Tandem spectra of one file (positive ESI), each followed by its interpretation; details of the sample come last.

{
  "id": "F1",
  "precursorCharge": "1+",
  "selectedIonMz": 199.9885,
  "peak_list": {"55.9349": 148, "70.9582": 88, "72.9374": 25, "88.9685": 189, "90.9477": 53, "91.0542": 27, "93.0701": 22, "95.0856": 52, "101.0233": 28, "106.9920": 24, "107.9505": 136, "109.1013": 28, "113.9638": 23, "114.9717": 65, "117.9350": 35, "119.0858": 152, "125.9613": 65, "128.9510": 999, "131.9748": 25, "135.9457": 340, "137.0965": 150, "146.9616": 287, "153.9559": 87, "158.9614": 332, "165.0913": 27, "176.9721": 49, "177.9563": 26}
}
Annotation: Reads as inorganic or metal-containing ion. (p = 0.80). Observed at 2.4 min.

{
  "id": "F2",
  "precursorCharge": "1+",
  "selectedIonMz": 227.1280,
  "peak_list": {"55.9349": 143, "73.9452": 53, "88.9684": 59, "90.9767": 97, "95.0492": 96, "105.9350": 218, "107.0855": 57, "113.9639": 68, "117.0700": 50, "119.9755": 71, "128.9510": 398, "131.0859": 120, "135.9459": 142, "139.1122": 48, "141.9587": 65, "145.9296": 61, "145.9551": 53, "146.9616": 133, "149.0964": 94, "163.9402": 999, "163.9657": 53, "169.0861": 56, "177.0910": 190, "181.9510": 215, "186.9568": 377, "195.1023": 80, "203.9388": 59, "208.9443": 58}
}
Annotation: Best ion formula, uncertain: C12H19O4+. Some main peaks are unassigned, so the spectrum may be mixed. Observed at 2.4 min.

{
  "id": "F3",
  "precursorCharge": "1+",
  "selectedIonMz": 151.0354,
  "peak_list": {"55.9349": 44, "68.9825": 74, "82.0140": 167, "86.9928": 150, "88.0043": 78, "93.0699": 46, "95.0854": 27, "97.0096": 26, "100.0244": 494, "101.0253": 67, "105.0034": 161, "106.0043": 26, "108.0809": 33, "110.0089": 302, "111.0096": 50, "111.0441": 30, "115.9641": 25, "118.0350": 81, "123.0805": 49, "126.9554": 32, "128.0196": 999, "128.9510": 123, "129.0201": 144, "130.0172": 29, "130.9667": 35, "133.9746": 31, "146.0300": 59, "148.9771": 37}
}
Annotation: Probably not a sample metabolite as such: magnesium adduct ion, MgC5H7N2O2+. (p = 0.79). Observed at 2.4 min.

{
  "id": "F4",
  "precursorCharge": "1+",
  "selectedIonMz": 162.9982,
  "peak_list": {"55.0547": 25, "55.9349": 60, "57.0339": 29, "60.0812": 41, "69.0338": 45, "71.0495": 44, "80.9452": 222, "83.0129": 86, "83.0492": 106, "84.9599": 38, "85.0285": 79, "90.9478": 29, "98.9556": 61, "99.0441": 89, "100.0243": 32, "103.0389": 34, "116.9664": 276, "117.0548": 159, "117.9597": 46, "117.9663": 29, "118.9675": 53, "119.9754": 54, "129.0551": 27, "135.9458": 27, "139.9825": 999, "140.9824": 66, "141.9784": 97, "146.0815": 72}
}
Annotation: Reads as inorganic or metal-containing ion. A better scan would help confirm this. (p = 0.78). Observed at 2.4 min.

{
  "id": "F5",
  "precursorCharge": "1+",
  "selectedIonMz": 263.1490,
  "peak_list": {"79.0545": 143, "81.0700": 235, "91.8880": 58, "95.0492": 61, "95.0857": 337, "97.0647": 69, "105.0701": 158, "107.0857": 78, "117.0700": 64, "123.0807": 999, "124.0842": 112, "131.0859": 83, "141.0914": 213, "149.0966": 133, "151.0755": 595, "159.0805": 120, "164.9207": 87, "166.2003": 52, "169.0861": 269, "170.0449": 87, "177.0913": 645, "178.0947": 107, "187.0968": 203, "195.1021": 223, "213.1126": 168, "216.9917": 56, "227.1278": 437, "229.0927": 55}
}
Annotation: C12H23O6+; most likely C12H22O6 as [M+H]+. No structure assigned. (p = 0.88). Observed at 2.4 min.
Assigned peaks: 79.0545: C6H7+ loss of C6H16O6; 81.0700: C6H9+ loss of C6H14O6; 95.0492: C6H7O+ loss of C6H16O5; 95.0857: C7H11+ loss of C5H12O6; 97.0647: C6H9O+ loss of C6H14O5; 105.0701: C8H9+ loss of C4H14O6; 107.0857: C8H11+ loss of C4H12O6; 117.0700: C9H9+ loss of C3H14O6; 123.0807: C8H11O+ loss of C4H12O5; 131.0859: C10H11+ loss of C2H12O6; 141.0914: C8H13O2+ loss of C4H10O4; 149.0966: C10H13O+ loss of C2H10O5; 151.0755: C9H11O2+ loss of C3H12O4; 159.0805: C11H11O+ loss of CH12O5; 169.0861: C9H13O3+ loss of C3H10O3; 177.0913: C11H13O2+ loss of CH10O4; 187.0968: C9H15O4+ loss of C3H8O2; 195.1021: C11H15O3+ loss of CH8O3; 213.1126: C11H17O4+ loss of CH6O2; 227.1278: C12H19O4+ loss of 2 H2O

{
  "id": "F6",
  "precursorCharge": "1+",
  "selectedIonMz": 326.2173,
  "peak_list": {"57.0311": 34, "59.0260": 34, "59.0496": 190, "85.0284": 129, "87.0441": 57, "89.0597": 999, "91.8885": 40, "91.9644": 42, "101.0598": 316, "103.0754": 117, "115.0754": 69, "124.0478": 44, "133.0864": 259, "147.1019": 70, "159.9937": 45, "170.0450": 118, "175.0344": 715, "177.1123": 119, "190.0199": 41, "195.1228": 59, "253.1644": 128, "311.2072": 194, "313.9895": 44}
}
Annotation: C14H32NO7+; most likely C14H28O7 as [M+NH4]+. No structure assigned. (p = 0.84). Observed at 2.5 min.
Candidates for C14H28O7 [M+NH4]+, with the chance of each: 21-Crown-7, C1COCCOCCOCCOCCOCCOCCO1 (0.12); none of these (0.88)
Assigned peaks: 59.0496: C3H7O+; 85.0284: C4H5O2+; 87.0441: C4H7O2+; 89.0597: C4H9O2+; 101.0598: C5H9O2+; 103.0754: C5H11O2+; 115.0754: C6H11O2+; 133.0864: C6H13O3+ loss of C8H19NO4; 147.1019: C7H15O3+ loss of C7H17NO4; 177.1123: C8H17O4+ loss of C6H15NO3; 195.1228: C8H19O5+ loss of C6H13NO2; 253.1644: C11H25O6+ loss of C3H7NO

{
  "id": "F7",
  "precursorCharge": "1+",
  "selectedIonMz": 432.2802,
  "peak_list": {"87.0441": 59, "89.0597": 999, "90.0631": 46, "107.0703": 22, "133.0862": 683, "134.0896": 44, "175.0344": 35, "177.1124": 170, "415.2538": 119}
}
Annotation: [M+NH4]+ of C18H38O10, probably Nonaethylene glycol, OCCOCCOCCOCCOCCOCCOCCOCCOCCO. (p = 0.87). Observed at 2.5 min.
Candidates for C18H38O10 [M+NH4]+, with the chance of each: Nonaethylene glycol, OCCOCCOCCOCCOCCOCCOCCOCCOCCO (0.87); none of these (0.13)
Assigned peaks: 87.0441: C4H7O2+; 89.0597: C4H9O2+ from *CCOCCO; 133.0862: C6H13O3+ from *CCOCCOCCO; 177.1124: C8H17O4+ from *CCOCCOCCOCCO; 415.2538: C18H39O10+ loss of NH3

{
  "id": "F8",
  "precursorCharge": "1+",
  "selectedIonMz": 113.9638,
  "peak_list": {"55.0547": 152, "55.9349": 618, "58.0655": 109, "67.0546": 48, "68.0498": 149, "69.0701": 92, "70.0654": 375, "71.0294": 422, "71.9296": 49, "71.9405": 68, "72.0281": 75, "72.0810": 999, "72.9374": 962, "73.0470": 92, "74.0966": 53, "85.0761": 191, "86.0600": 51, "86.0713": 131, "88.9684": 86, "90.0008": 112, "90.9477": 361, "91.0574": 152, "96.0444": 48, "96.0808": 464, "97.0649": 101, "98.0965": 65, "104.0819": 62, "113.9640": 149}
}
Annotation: Probably not a sample metabolite as such: iron adduct ion, FeC2H4NO+. A better scan would help confirm this. (p = 0.95). Observed at 2.5 min.

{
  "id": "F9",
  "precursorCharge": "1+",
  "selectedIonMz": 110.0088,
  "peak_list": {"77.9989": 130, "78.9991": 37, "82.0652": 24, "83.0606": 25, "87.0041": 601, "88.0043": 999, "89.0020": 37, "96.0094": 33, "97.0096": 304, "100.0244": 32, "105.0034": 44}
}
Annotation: Probably not a sample metabolite as such: magnesium adduct ion, MgC3H4NO2+. A better scan would help confirm this. (p = 0.92). Observed at 2.5 min.

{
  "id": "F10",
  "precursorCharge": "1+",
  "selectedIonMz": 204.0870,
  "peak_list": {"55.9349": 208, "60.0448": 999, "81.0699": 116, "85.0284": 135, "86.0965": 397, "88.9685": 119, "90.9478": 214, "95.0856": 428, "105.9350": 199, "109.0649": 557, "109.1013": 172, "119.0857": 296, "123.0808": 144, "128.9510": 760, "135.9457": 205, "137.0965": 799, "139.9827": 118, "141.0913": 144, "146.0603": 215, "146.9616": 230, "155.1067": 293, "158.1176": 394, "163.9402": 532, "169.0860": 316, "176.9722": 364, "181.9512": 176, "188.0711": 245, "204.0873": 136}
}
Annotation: Best ion formula, uncertain: C8H14NO5+. This spectrum alone may not be enough to confirm it. Some main peaks are unassigned, so the spectrum may be mixed. Observed at 2.5 min.

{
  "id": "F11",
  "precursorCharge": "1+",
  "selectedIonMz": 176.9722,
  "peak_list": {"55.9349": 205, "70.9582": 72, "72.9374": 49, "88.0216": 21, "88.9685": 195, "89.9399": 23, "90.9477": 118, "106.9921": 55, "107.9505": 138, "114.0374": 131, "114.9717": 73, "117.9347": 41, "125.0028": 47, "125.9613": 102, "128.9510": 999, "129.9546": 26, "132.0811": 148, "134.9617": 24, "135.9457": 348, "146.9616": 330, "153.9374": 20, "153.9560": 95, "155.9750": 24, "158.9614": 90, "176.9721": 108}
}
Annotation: Reads as inorganic or metal-containing ion. (p = 0.80). Observed at 2.5 min.

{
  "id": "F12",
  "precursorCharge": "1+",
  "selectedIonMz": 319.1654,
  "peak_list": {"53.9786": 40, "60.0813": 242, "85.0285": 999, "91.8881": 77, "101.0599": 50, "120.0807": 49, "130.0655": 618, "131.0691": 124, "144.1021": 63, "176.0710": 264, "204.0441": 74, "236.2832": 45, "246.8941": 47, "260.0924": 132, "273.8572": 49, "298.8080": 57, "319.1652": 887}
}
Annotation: Tentatively C[N+](C)(C)CC(CC(=O)[O-])OC(=O)Cc1c[nH]c2ccccc12 (C17H22N2O4, [M+H]+). (p = 0.60). Observed at 2.5 min.
Candidates for C17H22N2O4 [M+H]+, with the chance of each: C[N+](C)(C)CC(CC(=O)[O-])OC(=O)Cc1c[nH]c2ccccc12 (0.60); none of these (0.40)
Assigned peaks: 60.0813: C3H10N+; 85.0285: C4H5O2+; 101.0599: C5H9O2+; 120.0807: C8H10N+ loss of C9H13NO4; 130.0655: C9H8N+ loss of C8H15NO4; 144.1021: C7H14NO2+ loss of C10H9NO2; 176.0710: C10H10NO2+ loss of C7H13NO2; 260.0924: C14H14NO4+ loss of C3H9N; 319.1652: C17H23N2O4+ precursor

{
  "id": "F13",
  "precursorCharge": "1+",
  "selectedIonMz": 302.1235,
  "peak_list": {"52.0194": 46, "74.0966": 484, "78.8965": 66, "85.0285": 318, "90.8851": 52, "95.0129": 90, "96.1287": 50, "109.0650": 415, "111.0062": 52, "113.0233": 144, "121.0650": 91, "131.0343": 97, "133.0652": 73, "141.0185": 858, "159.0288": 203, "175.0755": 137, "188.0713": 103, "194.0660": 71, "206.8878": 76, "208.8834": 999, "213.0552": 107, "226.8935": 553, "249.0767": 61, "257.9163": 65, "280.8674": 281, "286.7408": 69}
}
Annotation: Ion formula C13H20NO7+; adduct and structure open. (p = 1.00). Observed at 2.5 min.
Assigned peaks: 85.0285: C4H5O2+; 95.0129: C5H3O2+; 109.0650: C7H9O+ loss of C6H11NO6; 113.0233: C5H5O3+ loss of C8H15NO4; 121.0650: C8H9O+ loss of C5H11NO6; 131.0343: C5H7O4+ loss of C8H13NO3; 133.0652: C9H9O+ loss of C4H11NO6; 141.0185: C6H5O4+ loss of C7H15NO3; 159.0288: C6H7O5+ loss of C7H13NO2; 175.0755: C11H11O2+ loss of C2H9NO5; 188.0713: C11H10NO2+ loss of C2H10O5; 194.0660: C6H12NO6+ loss of C7H8O; 213.0552: C13H9O3+ loss of H11NO4; 249.0767: C13H13O5+ loss of 2 H2O + NH3

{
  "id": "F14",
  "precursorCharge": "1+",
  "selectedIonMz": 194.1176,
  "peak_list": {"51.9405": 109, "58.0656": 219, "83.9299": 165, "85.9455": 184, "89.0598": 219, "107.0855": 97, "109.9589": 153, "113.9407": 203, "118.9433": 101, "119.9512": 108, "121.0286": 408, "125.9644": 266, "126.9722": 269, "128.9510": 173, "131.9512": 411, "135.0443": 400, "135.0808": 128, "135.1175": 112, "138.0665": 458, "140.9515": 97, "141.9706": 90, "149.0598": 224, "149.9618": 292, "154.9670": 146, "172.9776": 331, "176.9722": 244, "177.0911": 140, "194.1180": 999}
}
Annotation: C11H16NO2+; most likely C11H15NO2 as [M+H]+. No structure assigned. Observed at 2.6 min.

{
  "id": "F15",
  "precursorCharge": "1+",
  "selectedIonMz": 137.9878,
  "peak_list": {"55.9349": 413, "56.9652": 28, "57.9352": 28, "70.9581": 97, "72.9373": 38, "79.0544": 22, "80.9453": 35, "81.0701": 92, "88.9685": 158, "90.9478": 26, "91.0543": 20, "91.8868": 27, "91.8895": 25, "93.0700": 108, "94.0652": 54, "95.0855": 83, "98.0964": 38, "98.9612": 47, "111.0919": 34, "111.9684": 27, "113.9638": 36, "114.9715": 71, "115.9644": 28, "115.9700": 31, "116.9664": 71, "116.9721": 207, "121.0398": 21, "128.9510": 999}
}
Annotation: Reads as inorganic or metal-containing ion. (p = 0.80). Observed at 2.6 min.

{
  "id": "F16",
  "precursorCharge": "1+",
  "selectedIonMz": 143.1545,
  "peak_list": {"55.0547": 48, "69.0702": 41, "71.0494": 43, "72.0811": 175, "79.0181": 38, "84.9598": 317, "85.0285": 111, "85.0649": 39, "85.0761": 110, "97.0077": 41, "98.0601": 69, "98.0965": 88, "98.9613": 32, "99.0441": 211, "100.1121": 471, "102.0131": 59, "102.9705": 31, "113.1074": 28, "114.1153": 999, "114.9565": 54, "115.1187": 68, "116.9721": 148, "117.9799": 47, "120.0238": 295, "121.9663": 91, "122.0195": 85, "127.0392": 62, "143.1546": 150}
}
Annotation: C8H19N2+; most likely C8H18N2 as [M+H]+. No structure assigned. (p = 0.85). Observed at 2.6 min.
Assigned peaks: 55.0547: C4H7+ loss of C4H12N2; 69.0702: C5H9+ loss of C3H10N2; 72.0811: C4H10N+ loss of C4H9N; 85.0761: C4H9N2+ loss of C4H10; 98.0965: C6H12N+ loss of C2H7N; 100.1121: C6H14N+ loss of C2H5N; 143.1546: C8H19N2+ precursor

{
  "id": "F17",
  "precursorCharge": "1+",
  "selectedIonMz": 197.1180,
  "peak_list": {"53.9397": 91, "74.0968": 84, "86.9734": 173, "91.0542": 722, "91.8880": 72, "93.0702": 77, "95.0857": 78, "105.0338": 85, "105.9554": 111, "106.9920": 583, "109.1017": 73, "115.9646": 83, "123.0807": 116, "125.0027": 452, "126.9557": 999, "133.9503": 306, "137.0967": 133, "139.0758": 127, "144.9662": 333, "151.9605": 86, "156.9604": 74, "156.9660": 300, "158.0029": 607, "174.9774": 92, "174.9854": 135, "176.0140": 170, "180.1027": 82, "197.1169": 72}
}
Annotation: Best ion formula, uncertain: C11H17O3+. A better scan would help confirm this. Some main peaks are unassigned, so the spectrum may be mixed. Observed at 2.7 min.

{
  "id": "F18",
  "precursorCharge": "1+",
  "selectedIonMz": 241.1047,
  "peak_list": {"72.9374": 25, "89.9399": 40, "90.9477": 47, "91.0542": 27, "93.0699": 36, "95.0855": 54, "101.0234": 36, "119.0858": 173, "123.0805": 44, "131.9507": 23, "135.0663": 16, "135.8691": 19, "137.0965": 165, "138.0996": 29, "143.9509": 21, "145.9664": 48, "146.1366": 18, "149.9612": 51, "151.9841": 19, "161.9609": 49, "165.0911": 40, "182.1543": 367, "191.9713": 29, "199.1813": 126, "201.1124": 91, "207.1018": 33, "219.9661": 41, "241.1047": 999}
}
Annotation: Ion formula C10H18NaO5+; adduct and structure open. Another ion of the same compound would help confirm this. Observed at 2.8 min.

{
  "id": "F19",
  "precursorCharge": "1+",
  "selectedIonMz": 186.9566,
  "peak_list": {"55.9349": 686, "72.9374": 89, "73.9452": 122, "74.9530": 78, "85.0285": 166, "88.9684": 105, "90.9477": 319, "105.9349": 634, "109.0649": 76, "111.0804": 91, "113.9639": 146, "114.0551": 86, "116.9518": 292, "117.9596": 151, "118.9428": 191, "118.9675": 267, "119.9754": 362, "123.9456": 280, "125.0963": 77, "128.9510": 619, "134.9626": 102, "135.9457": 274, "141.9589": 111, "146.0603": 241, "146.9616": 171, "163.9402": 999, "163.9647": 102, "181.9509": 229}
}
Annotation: Reads as inorganic or metal-containing ion. (p = 0.80). Observed at 2.8 min.

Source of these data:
Organism: Homo sapiens
Instrument: Q Exactive
Study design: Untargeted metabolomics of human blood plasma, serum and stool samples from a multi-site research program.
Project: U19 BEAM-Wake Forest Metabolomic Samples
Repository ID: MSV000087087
